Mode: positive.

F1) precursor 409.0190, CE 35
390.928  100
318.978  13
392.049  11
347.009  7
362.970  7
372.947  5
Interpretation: Reads as inorganic or metal-containing ion. Observed at 8.9 min.

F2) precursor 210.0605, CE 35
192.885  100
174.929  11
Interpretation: Reads as inorganic or metal-containing ion. This scan alone may not settle the call. Observed at 8.9 min.

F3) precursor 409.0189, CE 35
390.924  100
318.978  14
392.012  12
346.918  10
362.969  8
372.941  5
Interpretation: Reads as inorganic or metal-containing ion. Observed at 8.9 min.

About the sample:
Listed for the study as a whole: Jatropha curcas, blank sample
Mass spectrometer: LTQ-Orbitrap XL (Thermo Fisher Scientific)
Sample: tissue: fruit; dev stage: stage 2; organism: Jatropha curcas; isolate: KDRI2022_SE15_JC0002
Project: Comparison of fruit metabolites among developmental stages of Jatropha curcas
